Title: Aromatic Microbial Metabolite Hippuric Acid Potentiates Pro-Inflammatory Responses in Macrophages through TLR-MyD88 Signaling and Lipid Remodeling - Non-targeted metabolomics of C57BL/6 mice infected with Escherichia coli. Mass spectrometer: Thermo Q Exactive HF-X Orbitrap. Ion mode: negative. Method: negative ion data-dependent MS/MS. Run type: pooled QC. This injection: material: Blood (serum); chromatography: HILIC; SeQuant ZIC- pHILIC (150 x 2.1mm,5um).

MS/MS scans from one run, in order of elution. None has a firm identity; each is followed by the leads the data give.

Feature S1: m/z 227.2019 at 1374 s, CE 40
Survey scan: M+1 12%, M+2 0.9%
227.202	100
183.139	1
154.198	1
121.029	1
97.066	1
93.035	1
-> Likely formula C14H28O2 ([M-H]-, ion C14H27O2-).

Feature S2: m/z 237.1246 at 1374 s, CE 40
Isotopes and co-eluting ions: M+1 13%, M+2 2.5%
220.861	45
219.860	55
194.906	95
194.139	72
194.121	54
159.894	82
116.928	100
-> Likely formula C12H18N2O3 ([M-H]-, ion C12H17N2O3-). Some main peaks are unassigned, so the spectrum may be mixed.

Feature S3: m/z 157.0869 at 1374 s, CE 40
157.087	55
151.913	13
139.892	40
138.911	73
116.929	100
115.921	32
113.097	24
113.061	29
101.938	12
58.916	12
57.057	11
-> Likely formula C8H14O3 ([M-H]-, ion C8H13O3-). The spectrum may be mixed.

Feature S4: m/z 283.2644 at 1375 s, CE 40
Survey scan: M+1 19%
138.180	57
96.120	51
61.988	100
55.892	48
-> The ion is C18H35O2-. Some main peaks are unassigned, so the spectrum may be mixed.

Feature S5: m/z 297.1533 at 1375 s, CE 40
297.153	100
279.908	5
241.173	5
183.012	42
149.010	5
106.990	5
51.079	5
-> The ion is C16H25O3S-. Likely class: Benzene and substituted derivatives. A better scan would help confirm this. Confidence 0.95. The spectrum may be mixed.
Peak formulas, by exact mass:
297.153 = C16H25O3S- precursor
183.012 = C8H7O3S- (C8H18 lost)

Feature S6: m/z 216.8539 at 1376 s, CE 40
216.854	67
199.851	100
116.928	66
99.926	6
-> Likely inorganic or metal-containing ion. Confidence 0.80.

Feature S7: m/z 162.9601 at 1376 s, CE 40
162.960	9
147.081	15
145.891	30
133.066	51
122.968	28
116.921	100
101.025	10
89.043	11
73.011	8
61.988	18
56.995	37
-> Unknown. The spectrum may be mixed.

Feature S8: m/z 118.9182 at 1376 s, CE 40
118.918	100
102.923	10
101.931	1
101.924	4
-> Likely inorganic or metal-containing ion. Confidence 0.80.

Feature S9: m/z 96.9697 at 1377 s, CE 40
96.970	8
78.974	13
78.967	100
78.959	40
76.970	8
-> Likely inorganic or metal-containing ion. Confidence 0.80.

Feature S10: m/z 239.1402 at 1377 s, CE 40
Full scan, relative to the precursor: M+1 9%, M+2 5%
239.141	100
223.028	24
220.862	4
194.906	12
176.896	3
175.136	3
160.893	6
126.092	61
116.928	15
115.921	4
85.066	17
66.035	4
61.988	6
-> Tentative composition C12H19N2O3-. Confidence 0.62.
Peak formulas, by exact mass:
239.141 = C12H19N2O3- precursor
126.092 = C7H12NO- (C5H7NO2 lost)
85.066 = C5H9O- (C7H10N2O2 lost)
66.035 = C4H4N- (C8H15NO3 lost)

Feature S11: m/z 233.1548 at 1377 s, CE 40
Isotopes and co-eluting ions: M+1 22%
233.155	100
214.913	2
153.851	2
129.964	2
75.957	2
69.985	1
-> Tentative composition C15H21O2-.

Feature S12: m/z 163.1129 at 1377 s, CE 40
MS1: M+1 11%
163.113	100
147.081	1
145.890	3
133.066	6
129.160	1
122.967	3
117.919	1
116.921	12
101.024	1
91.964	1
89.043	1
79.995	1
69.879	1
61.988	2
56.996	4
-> The ion is C11H15O-.

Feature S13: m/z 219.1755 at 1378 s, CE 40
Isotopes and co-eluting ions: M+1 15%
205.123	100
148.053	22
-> Tentative composition C15H23O-. Some main peaks are unassigned, so the spectrum may be mixed.

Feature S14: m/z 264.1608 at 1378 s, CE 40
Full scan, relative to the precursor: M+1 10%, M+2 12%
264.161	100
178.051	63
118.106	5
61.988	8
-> Tentative composition C15H22NO3-. Confidence 0.79.
Peak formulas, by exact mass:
264.161 = C15H22NO3- precursor
178.051 = C9H8NO3- (C6H14 lost)

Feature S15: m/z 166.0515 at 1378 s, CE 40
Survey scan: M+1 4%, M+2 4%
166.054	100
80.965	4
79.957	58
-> Likely formula C5H13NO3S ([M-H]-, ion C5H12NO3S-). Likely class: Organic sulfonic acids and derivatives. Confidence 0.82.
Peak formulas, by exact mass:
166.054 = C5H12NO3S- precursor
80.965 = HO3S- (C5H11N lost)
Possible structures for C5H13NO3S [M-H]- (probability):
0.05 5-aminopentane-1-sulfonic acid, NCCCCCS(=O)(=O)O
0.05 2-(propylamino)ethanesulfonic acid, CCCNCCS(=O)(=O)O
0.04 2-methyl-1-(methylamino)propane-1-sulfonic acid, CNC(C(C)C)S(=O)(=O)O
0.04 3-amino-2-methylbutane-2-sulfonic acid, CC(N)C(C)(C)S(=O)(=O)O
0.82 other

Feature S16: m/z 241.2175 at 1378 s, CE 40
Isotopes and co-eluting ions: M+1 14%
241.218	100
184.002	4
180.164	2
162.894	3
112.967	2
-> Tentative composition C15H29O2-.

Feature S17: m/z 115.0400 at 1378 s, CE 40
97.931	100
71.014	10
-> The ion is C5H7O3-. A better scan would help confirm this. The spectrum may be mixed.

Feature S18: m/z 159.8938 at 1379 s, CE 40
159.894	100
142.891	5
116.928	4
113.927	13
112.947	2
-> Likely inorganic or metal-containing ion. Confidence 0.80.

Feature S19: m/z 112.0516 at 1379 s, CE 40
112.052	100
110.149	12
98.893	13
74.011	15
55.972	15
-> Tentative composition C4H6N3O-.

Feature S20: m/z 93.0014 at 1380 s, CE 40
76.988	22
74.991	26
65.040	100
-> Tentative composition C2H5O2S-. This ion alone may not settle the call. The spectrum may be mixed.

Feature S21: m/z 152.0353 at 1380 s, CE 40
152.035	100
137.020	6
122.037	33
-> Likely formula C7H7NO3 ([M-H]-, ion C7H6NO3-).

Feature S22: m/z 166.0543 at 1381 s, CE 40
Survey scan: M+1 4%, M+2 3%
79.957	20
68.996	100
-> Tentative composition C5H12NO3S-. A better scan would help confirm this. Some main peaks are unassigned, so the spectrum may be mixed.

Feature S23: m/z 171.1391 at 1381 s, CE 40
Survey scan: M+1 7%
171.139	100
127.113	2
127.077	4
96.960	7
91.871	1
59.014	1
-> Likely formula C10H20O2 ([M-H]-, ion C10H19O2-).

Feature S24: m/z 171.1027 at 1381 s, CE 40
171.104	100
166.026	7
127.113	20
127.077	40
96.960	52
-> Tentative composition C9H15O3-. Confidence 0.90. The spectrum may be mixed.
Peak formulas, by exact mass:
171.104 = C9H15O3- precursor
127.113 = C8H15O- (CO2 lost)
127.077 = C7H11O2- (C2H4O lost)

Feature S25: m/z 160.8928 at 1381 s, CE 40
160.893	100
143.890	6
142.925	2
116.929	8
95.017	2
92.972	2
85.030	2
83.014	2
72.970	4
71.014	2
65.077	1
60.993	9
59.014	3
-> No confident match or formula. The spectrum may be mixed.
